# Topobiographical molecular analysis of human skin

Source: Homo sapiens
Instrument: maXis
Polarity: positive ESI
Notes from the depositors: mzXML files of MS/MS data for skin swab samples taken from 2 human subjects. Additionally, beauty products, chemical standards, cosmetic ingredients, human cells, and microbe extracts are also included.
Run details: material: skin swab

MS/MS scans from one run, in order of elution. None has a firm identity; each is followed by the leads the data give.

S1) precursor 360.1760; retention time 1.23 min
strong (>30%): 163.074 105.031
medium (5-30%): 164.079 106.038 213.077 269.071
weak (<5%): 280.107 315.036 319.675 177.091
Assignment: Likely Di(propylene glycol) dibenzoate, CC(COCC(C)OC(=O)c1ccccc1)OC(=O)c1ccccc1 or a close isomer (C20H22O5, [M+NH4]+). Likely class: Benzene and substituted derivatives.
Possible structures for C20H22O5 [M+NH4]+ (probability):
Di(propylene glycol) dibenzoate, CC(COCC(C)OC(=O)c1ccccc1)OC(=O)c1ccccc1: 0.30
2-(2-benzoyloxypropoxy)propyl benzoate, CC(COC(=O)c1ccccc1)OCC(C)OC(=O)c1ccccc1: 0.14
2-(1-benzoyloxypropan-2-yloxy)propyl benzoate, CC(COC(=O)c1ccccc1)OC(C)COC(=O)c1ccccc1: 0.06
3-(3-benzoyloxypropoxy)propyl benzoate, O=C(OCCCOCCCOC(=O)c1ccccc1)c1ccccc1: 0.04
not listed: 0.46

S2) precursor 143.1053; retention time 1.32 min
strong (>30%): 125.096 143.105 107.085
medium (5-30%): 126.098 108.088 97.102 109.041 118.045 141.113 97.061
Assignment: Precursor loses 2 H2O to 107.085. Ion C8H15O2+, likely [M+H]+ of C8H14O2; structure open. This scan alone may not settle the call.
Possible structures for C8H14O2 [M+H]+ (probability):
gamma-Octanolactone, CCCCC1CCC(=O)O1: 0.08
3,6-Octanedione, CCC(=O)CCC(=O)CC: 0.03
6-methylheptane-2,5-dione, CC(=O)CCC(=O)C(C)C: 0.03
3-methylheptane-2,6-dione, CC(=O)CCC(C)C(C)=O: 0.03
2,5-Octanedione, CCCC(=O)CCC(C)=O: 0.03
not listed: 0.80

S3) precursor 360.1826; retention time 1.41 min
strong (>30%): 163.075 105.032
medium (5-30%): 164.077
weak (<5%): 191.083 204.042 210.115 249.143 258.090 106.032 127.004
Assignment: Likely Di(propylene glycol) dibenzoate, CC(COCC(C)OC(=O)c1ccccc1)OC(=O)c1ccccc1 or a close isomer (C20H22O5, [M+NH4]+). Likely class: Benzene and substituted derivatives.
Possible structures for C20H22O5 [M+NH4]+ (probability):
Di(propylene glycol) dibenzoate, CC(COCC(C)OC(=O)c1ccccc1)OC(=O)c1ccccc1: 0.30
2-(2-benzoyloxypropoxy)propyl benzoate, CC(COC(=O)c1ccccc1)OCC(C)OC(=O)c1ccccc1: 0.14
2-(1-benzoyloxypropan-2-yloxy)propyl benzoate, CC(COC(=O)c1ccccc1)OC(C)COC(=O)c1ccccc1: 0.06
3-(3-benzoyloxypropoxy)propyl benzoate, O=C(OCCCOCCCOC(=O)c1ccccc1)c1ccccc1: 0.04
not listed: 0.46

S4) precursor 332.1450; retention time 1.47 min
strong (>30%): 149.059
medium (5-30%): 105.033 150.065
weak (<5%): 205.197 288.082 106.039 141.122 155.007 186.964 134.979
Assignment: [M+NH4]+ of C18H18O5; best candidate, uncertain: Diethylene glycol dibenzoate, O=C(OCCOCCOC(=O)c1ccccc1)c1ccccc1. Likely class: Benzene and substituted derivatives.
Possible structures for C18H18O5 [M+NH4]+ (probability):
Diethylene glycol dibenzoate, O=C(OCCOCCOC(=O)c1ccccc1)c1ccccc1: 0.51
not listed: 0.49

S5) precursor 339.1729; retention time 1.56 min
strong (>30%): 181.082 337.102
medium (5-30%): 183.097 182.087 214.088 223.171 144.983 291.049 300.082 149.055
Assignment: Tentative composition C16H28NaO6+.

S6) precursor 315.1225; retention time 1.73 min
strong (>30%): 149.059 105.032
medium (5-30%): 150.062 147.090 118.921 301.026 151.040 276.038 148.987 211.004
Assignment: [M+H]+ of C18H18O5, probably Diethylene glycol dibenzoate, O=C(OCCOCCOC(=O)c1ccccc1)c1ccccc1.
Possible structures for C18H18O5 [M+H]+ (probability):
Diethylene glycol dibenzoate, O=C(OCCOCCOC(=O)c1ccccc1)c1ccccc1: 0.77
not listed: 0.23

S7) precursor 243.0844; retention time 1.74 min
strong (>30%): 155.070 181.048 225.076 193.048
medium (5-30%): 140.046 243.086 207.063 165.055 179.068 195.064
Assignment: Precursor loses 2 H2O to 207.063, CH2O2 + H2O to 179.068. Tentative composition C11H15O6+.
Possible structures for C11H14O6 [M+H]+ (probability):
2,3-dihydroxy-1-(4-hydroxy-3,5-dimethoxyphenyl)propan-1-one, COc1cc(C(=O)C(O)CO)cc(OC)c1O: 0.28
3,3-dihydroxy-1-(4-hydroxy-3,5-dimethoxyphenyl)propan-1-one, COc1cc(C(=O)CC(O)O)cc(OC)c1O: 0.06
not listed: 0.66

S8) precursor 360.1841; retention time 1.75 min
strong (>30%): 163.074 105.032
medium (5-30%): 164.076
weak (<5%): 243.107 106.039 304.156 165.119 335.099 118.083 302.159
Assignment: Likely Di(propylene glycol) dibenzoate, CC(COCC(C)OC(=O)c1ccccc1)OC(=O)c1ccccc1 or a close isomer (C20H22O5, [M+NH4]+). Likely class: Benzene and substituted derivatives.
Possible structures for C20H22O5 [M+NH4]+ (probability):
Di(propylene glycol) dibenzoate, CC(COCC(C)OC(=O)c1ccccc1)OC(=O)c1ccccc1: 0.30
2-(2-benzoyloxypropoxy)propyl benzoate, CC(COC(=O)c1ccccc1)OCC(C)OC(=O)c1ccccc1: 0.14
2-(1-benzoyloxypropan-2-yloxy)propyl benzoate, CC(COC(=O)c1ccccc1)OC(C)COC(=O)c1ccccc1: 0.06
3-(3-benzoyloxypropoxy)propyl benzoate, O=C(OCCCOCCCOC(=O)c1ccccc1)c1ccccc1: 0.04
not listed: 0.46

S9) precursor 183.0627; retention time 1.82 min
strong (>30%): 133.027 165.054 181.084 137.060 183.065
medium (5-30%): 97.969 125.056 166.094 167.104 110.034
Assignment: Tentative composition C9H11O4+.

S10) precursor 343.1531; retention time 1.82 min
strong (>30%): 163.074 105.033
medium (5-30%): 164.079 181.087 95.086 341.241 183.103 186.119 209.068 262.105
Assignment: Likely Di(propylene glycol) dibenzoate, CC(COCC(C)OC(=O)c1ccccc1)OC(=O)c1ccccc1 or a close isomer (C20H22O5, [M+H]+). Likely class: Benzene and substituted derivatives.
Possible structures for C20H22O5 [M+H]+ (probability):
Di(propylene glycol) dibenzoate, CC(COCC(C)OC(=O)c1ccccc1)OC(=O)c1ccccc1: 0.29
2-(2-benzoyloxypropoxy)propyl benzoate, CC(COC(=O)c1ccccc1)OCC(C)OC(=O)c1ccccc1: 0.11
3-(3-benzoyloxypropoxy)propyl benzoate, O=C(OCCCOCCCOC(=O)c1ccccc1)c1ccccc1: 0.10
2-(1-benzoyloxypropan-2-yloxy)propyl benzoate, CC(COC(=O)c1ccccc1)OC(C)COC(=O)c1ccccc1: 0.09
not listed: 0.41

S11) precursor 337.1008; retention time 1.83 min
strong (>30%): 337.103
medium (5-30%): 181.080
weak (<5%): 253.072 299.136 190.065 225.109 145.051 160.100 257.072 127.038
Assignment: Tentative composition C18H18NaO5+. Another ion of the same compound would help confirm this.

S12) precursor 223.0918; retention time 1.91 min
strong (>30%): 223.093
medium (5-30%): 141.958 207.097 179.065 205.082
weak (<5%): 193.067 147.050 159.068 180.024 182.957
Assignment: Precursor loses H2O to 205.082. Tentative composition C10H16NaO4+. Another ion of the same compound would help confirm this.

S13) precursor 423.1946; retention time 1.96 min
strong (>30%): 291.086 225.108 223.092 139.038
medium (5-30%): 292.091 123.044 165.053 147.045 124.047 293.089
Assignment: Tentative composition C20H32NaO8+. This scan alone may not settle the call.

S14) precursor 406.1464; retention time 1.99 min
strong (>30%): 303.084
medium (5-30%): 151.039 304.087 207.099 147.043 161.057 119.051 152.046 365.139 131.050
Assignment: Tentative composition C20H24NO8+. This scan alone may not settle the call.

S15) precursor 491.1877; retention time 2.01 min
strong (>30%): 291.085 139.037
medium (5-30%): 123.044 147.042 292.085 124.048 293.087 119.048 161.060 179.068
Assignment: Tentative composition C25H31O10+. Likely class: Flavonoids.
